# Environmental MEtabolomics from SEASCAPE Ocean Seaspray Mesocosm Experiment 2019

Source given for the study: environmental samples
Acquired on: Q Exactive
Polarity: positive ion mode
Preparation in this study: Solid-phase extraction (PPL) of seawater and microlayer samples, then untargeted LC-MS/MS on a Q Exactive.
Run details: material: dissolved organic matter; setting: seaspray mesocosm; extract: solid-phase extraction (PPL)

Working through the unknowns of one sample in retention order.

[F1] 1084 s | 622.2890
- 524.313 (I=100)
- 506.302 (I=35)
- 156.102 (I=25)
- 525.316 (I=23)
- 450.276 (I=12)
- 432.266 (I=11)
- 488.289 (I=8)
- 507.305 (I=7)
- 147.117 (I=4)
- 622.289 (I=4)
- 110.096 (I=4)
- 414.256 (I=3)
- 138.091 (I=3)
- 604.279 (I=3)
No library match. No formula scored well. Precursor loses H3PO4 to 524.313. Fragments with one fitting formula: 156.102 C8H14NO2+.

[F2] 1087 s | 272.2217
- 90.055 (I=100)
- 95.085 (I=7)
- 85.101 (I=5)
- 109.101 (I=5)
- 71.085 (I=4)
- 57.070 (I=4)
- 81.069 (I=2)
[M+H]+ of C15H29NO3; probably 2-(dodecanoylamino)propanoic acid, CCCCCCCCCCCC(=O)NC(C)C(=O)O or a near isomer.
Chance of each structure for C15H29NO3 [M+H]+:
- 2-(dodecanoylamino)propanoic acid, CCCCCCCCCCCC(=O)NC(C)C(=O)O: 27%
- N-Dodecanoyl-N-methylglycine, CCCCCCCCCCCC(=O)N(C)CC(=O)O: 17%
- none of these: 56%
Peaks:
- 85.101 C6H13+ (loss of C9H17NO3)
- 90.055 C3H8NO2+ (loss of C12H22O)
- 95.085 C7H11+ (loss of C8H19NO3)
- 109.101 C8H13+ (loss of C7H17NO3)

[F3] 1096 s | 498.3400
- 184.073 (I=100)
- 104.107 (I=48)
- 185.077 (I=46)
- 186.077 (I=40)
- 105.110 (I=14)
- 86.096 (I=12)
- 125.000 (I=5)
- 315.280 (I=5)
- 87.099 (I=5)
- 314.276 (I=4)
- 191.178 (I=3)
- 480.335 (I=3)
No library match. No formula scored well. Fragments with one fitting formula: 104.107 C5H14NO+, 86.096 C5H12N+.

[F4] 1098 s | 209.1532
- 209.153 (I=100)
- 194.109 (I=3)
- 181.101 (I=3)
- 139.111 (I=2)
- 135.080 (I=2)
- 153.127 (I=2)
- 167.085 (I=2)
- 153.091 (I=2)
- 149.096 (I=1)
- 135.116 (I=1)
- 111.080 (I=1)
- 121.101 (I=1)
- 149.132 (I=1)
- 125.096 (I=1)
The ion is C13H21O2+.
Peaks:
- 111.080 C7H11O+ (loss of C6H10O)
- 121.101 C9H13+ (loss of C4H8O2)
- 125.096 C8H13O+ (loss of C5H8O)
- 135.080 C9H11O+ (loss of C4H10O)
- 135.116 C10H15+ (loss of C3H6O2)
- 139.111 C9H15O+ (loss of C4H6O)
- 149.096 C10H13O+ (loss of C3H8O)
- 149.132 C11H17+ (loss of C2H4O2)
- 153.091 C9H13O2+ (loss of C4H8)
- 153.127 C10H17O+ (loss of C3H4O)
- 209.153 C13H21O2+ precursor

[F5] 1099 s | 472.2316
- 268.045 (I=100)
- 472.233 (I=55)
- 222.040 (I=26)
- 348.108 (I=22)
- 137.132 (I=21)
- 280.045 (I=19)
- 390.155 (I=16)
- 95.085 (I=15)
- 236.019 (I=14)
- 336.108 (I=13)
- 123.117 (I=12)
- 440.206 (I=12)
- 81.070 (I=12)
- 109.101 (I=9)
Likely formula C26H33NO7 ([M+H]+, ion C26H34NO7+).
Peaks:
- 81.070 C6H9+
- 95.085 C7H11+
- 109.101 C8H13+
- 123.117 C9H15+
- 137.132 C10H17+
- 222.040 C10H8NO5+
- 236.019 C10H6NO6+
- 268.045 C11H10NO7+
- 280.045 C12H10NO7+ (loss of C14H24)
- 336.108 C16H18NO7+ (loss of C10H16)
- 348.108 C17H18NO7+ (loss of C9H16)
- 390.155 C20H24NO7+ (loss of C6H10)
- 440.206 C25H30NO6+ (loss of CH4O)
- 472.233 C26H34NO7+ precursor

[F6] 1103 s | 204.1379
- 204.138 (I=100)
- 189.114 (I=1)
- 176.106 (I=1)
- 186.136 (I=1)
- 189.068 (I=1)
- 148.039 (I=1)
Best ion formula, uncertain: C13H18NO+. A better scan would help confirm this.

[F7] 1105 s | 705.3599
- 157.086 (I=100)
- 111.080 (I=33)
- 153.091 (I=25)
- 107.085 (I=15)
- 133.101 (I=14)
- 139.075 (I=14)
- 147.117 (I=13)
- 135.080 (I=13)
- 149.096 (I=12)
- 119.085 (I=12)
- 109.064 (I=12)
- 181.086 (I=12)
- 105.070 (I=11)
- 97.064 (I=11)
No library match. Tentative formulas, best first: C34H58O13P+ (100% of fragment height); C39H54NaO10+ (100% of fragment height). Fragments with one fitting formula: 157.086 C8H13O3+, 153.091 C9H13O2+, 149.096 C10H13O+, 147.117 C11H15+, 135.080 C9H11O+, 133.101 C10H13+, 119.085 C9H11+, 111.080 C7H11O+, 109.064 C7H9O+, 107.085 C8H11+, 105.070 C8H9+, 97.064 C6H9O+.

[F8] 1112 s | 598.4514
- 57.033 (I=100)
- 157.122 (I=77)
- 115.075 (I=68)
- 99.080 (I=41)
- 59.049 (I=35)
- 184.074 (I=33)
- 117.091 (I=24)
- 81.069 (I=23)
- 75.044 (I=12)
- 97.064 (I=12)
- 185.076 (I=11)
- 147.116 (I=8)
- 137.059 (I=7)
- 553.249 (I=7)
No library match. No formula scored well. Fragments with one fitting formula: 157.122 C9H17O2+, 117.091 C6H13O2+, 115.075 C6H11O2+, 99.080 C6H11O+, 97.064 C6H9O+, 81.069 C6H9+, 75.044 C3H7O2+, 59.049 C3H7O+, 57.033 C3H5O+.
